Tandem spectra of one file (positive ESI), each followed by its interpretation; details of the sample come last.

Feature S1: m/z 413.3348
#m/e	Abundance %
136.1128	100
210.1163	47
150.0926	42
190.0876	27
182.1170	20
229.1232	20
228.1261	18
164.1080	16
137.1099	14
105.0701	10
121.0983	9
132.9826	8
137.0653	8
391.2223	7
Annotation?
Best ion formula, uncertain: C23H45N2O4+. This scan alone may not settle the call. Observed at 522 s.

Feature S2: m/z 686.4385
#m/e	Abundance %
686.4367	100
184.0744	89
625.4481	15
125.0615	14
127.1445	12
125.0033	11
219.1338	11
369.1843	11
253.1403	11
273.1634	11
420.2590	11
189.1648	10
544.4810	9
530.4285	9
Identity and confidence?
Best ion formula, uncertain: C36H65NO9P+. Likely class: Glycerophospholipids. Estimated probability 0.75. Observed at 560 s.
Fragment ions: 184.0744 C12H10NO+ | 273.1634 C21H21+ | 530.4285 C30H61NO4P+ | 686.4367 C36H65NO9P+ (precursor)

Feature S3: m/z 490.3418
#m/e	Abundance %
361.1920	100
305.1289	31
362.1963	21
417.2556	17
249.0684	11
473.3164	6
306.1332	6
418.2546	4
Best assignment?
Best ion formula, uncertain: C29H49NO3P+. Estimated probability 0.52. Observed at 587 s.
Fragment ions: 305.1289 C17H22O3P+ | 361.1920 C21H30O3P+ | 417.2556 C25H38O3P+ | 473.3164 C29H46O3P+
Possible structures for C29H45O3P [M+NH4]+ (probability): CC(C)(C)c1ccc(OP(C)(=O)Oc2ccc(C(C)(C)C)cc2C(C)(C)C)c(C(C)(C)C)c1: 0.24 | bis(2,4-ditert-butylphenyl) methyl phosphite, COP(Oc1ccc(C(C)(C)C)cc1C(C)(C)C)Oc1ccc(C(C)(C)C)cc1C(C)(C)C: 0.07 | other: 0.69

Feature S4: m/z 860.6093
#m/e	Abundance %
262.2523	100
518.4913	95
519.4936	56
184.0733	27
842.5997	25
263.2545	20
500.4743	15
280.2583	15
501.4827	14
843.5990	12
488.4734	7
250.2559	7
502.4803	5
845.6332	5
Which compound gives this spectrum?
A weak lead: Hex2Cer 34:2;O2, C46H85NO13, [M+H]+. Estimated probability 0.75. Observed at 586 s.
Fragment ions: 262.2523 C18H32N+ | 501.4827 C31H65O4+ | 502.4803 C30H64NO4+ | 518.4913 C34H64NO2+ | 842.5997 C46H84NO12+

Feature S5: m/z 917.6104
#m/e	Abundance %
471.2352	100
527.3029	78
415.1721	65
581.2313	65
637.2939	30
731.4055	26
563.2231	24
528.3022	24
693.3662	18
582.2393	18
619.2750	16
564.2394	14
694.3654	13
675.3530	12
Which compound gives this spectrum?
[M+H]+ of C56H84O10; best candidate, uncertain: CC(C)(C)c1cc(CCC(=O)OCC(CO)(COC(=O)CCc2cc(C(C)(C)C)c(O)c(C(C)(C)C)c2)COC(=O)CCc2cc(C(C)(C)C)c(O)c(C(C)(C)C)c2)cc(C(C)(C)C)c1O. This scan alone may not settle the call. Estimated probability 0.60. Observed at 607 s.
Fragment ions: 415.1721 C23H27O7+ | 471.2352 C27H35O7+ | 527.3029 C31H43O7+ | 563.2231 C32H35O9+ | 637.2939 C36H45O10+ | 675.3530 C40H51O9+ | 693.3662 C40H53O10+
Possible structures for C56H84O10 [M+H]+ (probability): CC(C)(C)c1cc(CCC(=O)OCC(CO)(COC(=O)CCc2cc(C(C)(C)C)c(O)c(C(C)(C)C)c2)COC(=O)CCc2cc(C(C)(C)C)c(O)c(C(C)(C)C)c2)cc(C(C)(C)C)c1O: 0.60 | other: 0.40

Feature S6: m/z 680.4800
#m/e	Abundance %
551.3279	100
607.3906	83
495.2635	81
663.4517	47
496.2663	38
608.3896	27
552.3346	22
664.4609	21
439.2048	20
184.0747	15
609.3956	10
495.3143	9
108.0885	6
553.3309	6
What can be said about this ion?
Likely Tris(2,4-di-tert-butylphenyl)phosphate, CC(C)(C)c1ccc(OP(=O)(Oc2ccc(C(C)(C)C)cc2C(C)(C)C)Oc2ccc(C(C)(C)C)cc2C(C)(C)C)c(C(C)(C)C)c1 or a close isomer (C42H63O4P, [M+NH4]+). Likely class: Organic phosphoric acids and derivatives. Estimated probability 0.83. Observed at 551 s.
Fragment ions: 184.0747 C12H10NO+ | 439.2048 C26H32O4P+ | 495.2635 C30H40O4P+ | 551.3279 C34H48O4P+ | 607.3906 C38H56O4P+ | 663.4517 C42H64O4P+
Possible structures for C42H63O4P [M+NH4]+ (probability): Tris(2,4-di-tert-butylphenyl)phosphate, CC(C)(C)c1ccc(OP(=O)(Oc2ccc(C(C)(C)C)cc2C(C)(C)C)Oc2ccc(C(C)(C)C)cc2C(C)(C)C)c(C(C)(C)C)c1: 0.41 | other: 0.59

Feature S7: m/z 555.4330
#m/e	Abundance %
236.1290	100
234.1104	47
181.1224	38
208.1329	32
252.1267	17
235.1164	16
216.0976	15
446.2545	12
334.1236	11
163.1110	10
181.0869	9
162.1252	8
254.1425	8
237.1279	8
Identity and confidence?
Candidate ion formulas, none certain: C31H59N2O6+, score 0.17. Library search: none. Observed at 578 s.

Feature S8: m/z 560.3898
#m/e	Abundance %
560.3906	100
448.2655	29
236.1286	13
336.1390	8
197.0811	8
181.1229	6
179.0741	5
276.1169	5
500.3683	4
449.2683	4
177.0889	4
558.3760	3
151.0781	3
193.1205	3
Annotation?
Best ion formula, uncertain: C31H55NNaO6+. This scan alone may not settle the call. Estimated probability 0.64. Observed at 575 s.
Fragment ions: 177.0889 C9H14NaO2+ | 181.1229 C11H17O2+ | 197.0811 C10H13O4+ | 236.1286 C13H18NO3+ | 336.1390 C15H23NNaO6+ | 448.2655 C23H39NNaO6+ | 500.3683 C29H51NNaO4+ | 560.3906 C31H55NNaO6+ (precursor)

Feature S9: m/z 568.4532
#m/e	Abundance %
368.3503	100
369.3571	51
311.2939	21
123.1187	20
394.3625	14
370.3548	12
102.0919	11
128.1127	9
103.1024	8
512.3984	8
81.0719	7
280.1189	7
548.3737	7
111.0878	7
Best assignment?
C33H62NO6+; most likely C33H61NO6 as [M+H]+. No structure assigned. This scan alone may not settle the call. Estimated probability 0.75. Observed at 537 s.
Fragment ions: 102.0919 C5H12NO+ | 311.2939 C20H39O2+ | 368.3503 C23H46NO2+
Possible structures for C33H61NO6 [M+H]+ (probability): CCCCCCCCCCCCCCCCCC(=O)OCCN1C(C)(C)CC(OC(=O)CCC(=O)O)CC1(C)C (in silico): 0.16 | other: 0.84

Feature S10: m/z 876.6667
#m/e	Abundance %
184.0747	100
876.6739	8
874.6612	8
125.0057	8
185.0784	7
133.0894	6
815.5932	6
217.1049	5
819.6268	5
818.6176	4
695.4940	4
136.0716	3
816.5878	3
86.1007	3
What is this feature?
A weak lead: PC 40:1;O2, C48H94NO10P, [M+H]+. Estimated probability 0.58. Observed at 538 s.
Fragment ions: 184.0747 C12H10NO+ | 217.1049 C10H17O5+ | 876.6739 C48H95NO10P+ (precursor)

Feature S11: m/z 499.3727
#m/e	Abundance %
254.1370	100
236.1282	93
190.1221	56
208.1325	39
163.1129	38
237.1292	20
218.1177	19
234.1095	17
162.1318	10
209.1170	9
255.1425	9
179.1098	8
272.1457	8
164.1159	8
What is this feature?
Best ion formula, uncertain: C27H51N2O6+. Estimated probability 0.61. Observed at 523 s.
Fragment ions: 190.1221 C12H16NO+ | 208.1325 C12H18NO2+ | 209.1170 C12H17O3+ | 218.1177 C13H16NO2+ | 236.1282 C13H18NO3+ | 254.1370 C13H20NO4+

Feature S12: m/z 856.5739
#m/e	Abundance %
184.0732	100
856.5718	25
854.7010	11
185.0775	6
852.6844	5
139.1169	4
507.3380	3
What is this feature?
Best ion formula, uncertain: C48H84NNaO8P+. Another ion of the same compound would help confirm this. Estimated probability 0.77. Observed at 579 s.

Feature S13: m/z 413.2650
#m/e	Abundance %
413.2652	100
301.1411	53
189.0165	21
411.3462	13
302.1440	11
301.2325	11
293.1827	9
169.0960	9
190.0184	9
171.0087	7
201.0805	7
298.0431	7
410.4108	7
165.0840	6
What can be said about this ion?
[M+Na]+ of C24H38O4; a weak lead is Diisooctyl phthalate, CC(C)CCCCCOC(=O)c1ccccc1C(=O)OCCCCCC(C)C or something close to it. Observed at 587 s.

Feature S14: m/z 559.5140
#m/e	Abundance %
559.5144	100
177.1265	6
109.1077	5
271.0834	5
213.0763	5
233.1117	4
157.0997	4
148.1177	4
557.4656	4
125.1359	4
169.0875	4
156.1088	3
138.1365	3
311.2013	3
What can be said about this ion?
Best ion formula, uncertain: C34H68N2NaO2+. Another ion of the same compound would help confirm this. Observed at 606 s.

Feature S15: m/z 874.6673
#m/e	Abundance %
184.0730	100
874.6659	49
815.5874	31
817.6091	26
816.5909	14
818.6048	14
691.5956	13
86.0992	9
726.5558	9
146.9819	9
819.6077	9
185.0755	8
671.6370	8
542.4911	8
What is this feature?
C52H93NO7P+; most likely C52H92NO7P as [M+H]+. No structure assigned. Likely class: Glycerophospholipids. Estimated probability 0.75. Observed at 542 s.
Fragment ions: 184.0730 C5H15NO4P+ | 542.4911 C36H64NO2+ | 671.6370 C45H83O3+ | 726.5558 C45H77NO4P+ | 815.5874 C49H84O7P+ | 817.6091 C49H86O7P+ | 818.6048 C48H85NO7P+ | 874.6659 C52H93NO7P+ (precursor)

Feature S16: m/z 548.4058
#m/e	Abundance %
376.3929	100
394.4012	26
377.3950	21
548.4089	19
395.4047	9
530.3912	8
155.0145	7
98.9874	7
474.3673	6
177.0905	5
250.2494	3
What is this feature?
Probably LPE O-24:2, C29H58NO6P, as [M+H]+. Estimated probability 0.79. Observed at 554 s.
Fragment ions: 177.0905 C11H13O2+ | 376.3929 C26H50N+ | 394.4012 C26H52NO+ | 474.3673 C26H53NO4P+ | 530.3912 C29H57NO5P+ | 548.4089 C29H59NO6P+ (precursor)

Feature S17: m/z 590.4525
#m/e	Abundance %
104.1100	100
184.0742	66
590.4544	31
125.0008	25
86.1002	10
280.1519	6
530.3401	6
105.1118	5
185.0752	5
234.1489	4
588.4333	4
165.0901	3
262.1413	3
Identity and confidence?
Best ion formula, uncertain: C32H65NO6P+. This scan alone may not settle the call. Observed at 519 s.

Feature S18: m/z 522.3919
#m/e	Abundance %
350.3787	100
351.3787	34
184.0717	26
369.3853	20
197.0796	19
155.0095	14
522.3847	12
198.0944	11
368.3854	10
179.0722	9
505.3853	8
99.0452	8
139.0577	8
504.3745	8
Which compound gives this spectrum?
A weak lead: LPE O-22:1, C27H56NO6P, [M+H]+. Estimated probability 0.58. Observed at 552 s.
Fragment ions: 155.0095 C3H8O5P+ | 184.0717 C5H15NO4P+ | 350.3787 C24H48N+ | 368.3854 C24H50NO+ | 522.3847 C27H57NO6P+ (precursor)

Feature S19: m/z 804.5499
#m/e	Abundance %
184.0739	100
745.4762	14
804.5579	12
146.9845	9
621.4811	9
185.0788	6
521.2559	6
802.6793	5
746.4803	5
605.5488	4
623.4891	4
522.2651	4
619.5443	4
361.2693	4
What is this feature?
Probably PC 38:7, C46H78NO8P, as [M+H]+. Estimated probability 0.88. Observed at 568 s.
Fragment ions: 146.9845 C4H4O4P+ | 745.4762 C43H70O8P+ | 804.5579 C46H79NO8P+ (precursor)

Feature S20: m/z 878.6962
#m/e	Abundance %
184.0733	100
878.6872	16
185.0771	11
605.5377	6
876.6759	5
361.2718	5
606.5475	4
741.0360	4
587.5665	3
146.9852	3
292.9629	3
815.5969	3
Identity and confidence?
Probably PC O-44:5, C52H96NO7P, as [M+H]+. Estimated probability 0.75. Observed at 522 s.
Fragment ions: 184.0733 C5H15NO4P+ | 361.2718 C23H37O3+ | 878.6872 C52H97NO7P+ (precursor)

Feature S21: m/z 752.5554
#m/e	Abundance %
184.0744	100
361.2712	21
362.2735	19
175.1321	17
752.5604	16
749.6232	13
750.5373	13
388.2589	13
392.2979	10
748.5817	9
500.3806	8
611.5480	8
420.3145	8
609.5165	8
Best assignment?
Best ion formula, uncertain: C43H79NO7P+. Likely class: Glycerophospholipids. Estimated probability 0.80. Observed at 580 s.
Fragment ions: 175.1321 C9H19O3+ | 184.0744 C12H10NO+ | 361.2712 C23H37O3+ | 388.2589 C20H39NO4P+ | 611.5480 C38H76O3P+ | 752.5604 C43H79NO7P+ (precursor)

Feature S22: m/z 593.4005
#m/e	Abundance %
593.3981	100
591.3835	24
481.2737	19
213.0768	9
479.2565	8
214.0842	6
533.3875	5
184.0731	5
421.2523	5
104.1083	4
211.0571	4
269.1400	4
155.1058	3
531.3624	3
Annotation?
Best ion formula, uncertain: C32H58NaO8+. This scan alone may not settle the call. Estimated probability 0.73. Observed at 605 s.
Fragment ions: 155.1058 C9H15O2+ | 211.0571 C8H12NaO5+ | 213.0768 C10H13O5+ | 421.2523 C22H38NaO6+ | 479.2565 C24H40NaO8+ | 481.2737 C24H42NaO8+ | 593.3981 C32H58NaO8+ (precursor)
Possible structures for C32H58O8 [M+Na]+ (probability): tris(2-ethylhexyl) 2-acetyloxypropane-1,2,3-tricarboxylate, CCCCC(CC)COC(=O)CC(CC(=O)OCC(CC)CCCC)(OC(C)=O)C(=O)OCC(CC)CCCC: 0.27 | other: 0.73

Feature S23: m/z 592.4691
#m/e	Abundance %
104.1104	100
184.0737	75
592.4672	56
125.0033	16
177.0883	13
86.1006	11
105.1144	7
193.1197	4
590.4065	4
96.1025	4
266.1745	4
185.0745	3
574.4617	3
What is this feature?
Ion formula C32H67NO6P+; adduct and structure open. This scan alone may not settle the call. Observed at 573 s.

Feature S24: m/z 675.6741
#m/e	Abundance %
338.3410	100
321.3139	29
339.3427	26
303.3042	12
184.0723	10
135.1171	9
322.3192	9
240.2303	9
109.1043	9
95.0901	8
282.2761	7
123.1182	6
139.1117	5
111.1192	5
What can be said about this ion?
Ion formula C44H87N2O2+; adduct and structure open. This scan alone may not settle the call. Estimated probability 0.92. Observed at 591 s.
Fragment ions: 135.1171 C10H15+ | 139.1117 C9H15O+ | 240.2303 C15H30NO+ | 282.2761 C18H36NO+ | 303.3042 C22H39+ | 321.3139 C22H41O+ | 338.3410 C22H44NO+

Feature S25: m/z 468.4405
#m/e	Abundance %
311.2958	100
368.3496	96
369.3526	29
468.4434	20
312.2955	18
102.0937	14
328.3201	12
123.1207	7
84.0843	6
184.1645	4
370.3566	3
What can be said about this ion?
[M+H]+ of C29H57NO3; a weak lead is CCCCCCCCCCCCCCCCCC(=O)OCCN1C(C)(C)CC(O)CC1(C)C or something close to it. Likely class: Fatty Acyls. Estimated probability 0.61. Observed at 531 s.
Fragment ions: 311.2958 C20H39O2+ | 328.3201 C20H42NO2+ | 368.3496 C23H46NO2+ | 468.4434 C29H58NO3+ (precursor)
Possible structures for C29H57NO3 [M+H]+ (probability): CCCCCCCCCCCCCCCCCC(=O)OCCN1C(C)(C)CC(O)CC1(C)C: 0.61 | other: 0.39

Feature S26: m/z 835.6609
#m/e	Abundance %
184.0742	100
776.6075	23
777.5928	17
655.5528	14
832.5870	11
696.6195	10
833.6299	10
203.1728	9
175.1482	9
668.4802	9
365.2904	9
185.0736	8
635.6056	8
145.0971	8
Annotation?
Ion formula C47H93N2NaO6P+; adduct and structure open. Likely class: Sphingolipids. This scan alone may not settle the call. Estimated probability 0.91. Observed at 545 s.
Fragment ions: 175.1482 C13H19+

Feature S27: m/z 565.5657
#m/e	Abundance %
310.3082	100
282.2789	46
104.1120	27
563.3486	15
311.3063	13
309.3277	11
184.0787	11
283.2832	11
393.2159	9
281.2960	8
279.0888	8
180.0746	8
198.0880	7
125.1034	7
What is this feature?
[M+H]+ of C36H72N2O2; a weak lead is N-[2-(hexadecanoylamino)ethyl]octadecanamide, CCCCCCCCCCCCCCCCCC(=O)NCCNC(=O)CCCCCCCCCCCCCCC or something close to it. This scan alone may not settle the call. Estimated probability 0.69. Observed at 574 s.
Fragment ions: 281.2960 C18H37N2+ | 282.2789 C18H36NO+ | 309.3277 C20H41N2+ | 310.3082 C20H40NO+ | 311.3063 C19H39N2O+
Possible structures for C36H72N2O2 [M+H]+ (probability): N-[2-(hexadecanoylamino)ethyl]octadecanamide, CCCCCCCCCCCCCCCCCC(=O)NCCNC(=O)CCCCCCCCCCCCCCC: 0.69 | other: 0.31

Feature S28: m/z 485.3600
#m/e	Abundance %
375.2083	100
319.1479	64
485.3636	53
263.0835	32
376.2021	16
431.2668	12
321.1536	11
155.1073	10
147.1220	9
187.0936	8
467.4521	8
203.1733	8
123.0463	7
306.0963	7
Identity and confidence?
Best ion formula, uncertain: C31H49O4+. This scan alone may not settle the call. Much of the strong signal is not assigned to this ion. Observed at 602 s.

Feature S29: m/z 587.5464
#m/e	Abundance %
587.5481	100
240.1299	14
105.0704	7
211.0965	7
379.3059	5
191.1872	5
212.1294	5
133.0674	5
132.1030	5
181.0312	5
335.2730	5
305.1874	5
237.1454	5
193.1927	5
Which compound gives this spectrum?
Best ion formula, uncertain: C36H72N2NaO2+. Another ion of the same compound would help confirm this. Observed at 592 s.

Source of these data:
Source: Homo sapiens
Instrument: maXis
Preparation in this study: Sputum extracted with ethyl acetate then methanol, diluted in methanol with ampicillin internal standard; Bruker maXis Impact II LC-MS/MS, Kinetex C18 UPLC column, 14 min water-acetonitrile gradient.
Material: sputum
Method: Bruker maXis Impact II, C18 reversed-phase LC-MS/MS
Clinical group: cystic fibrosis
Extract: ethyl acetate and methanol
Project: Longitudinal CF Sputum Samples
Tags: Cystic Fibrosis
MassIVE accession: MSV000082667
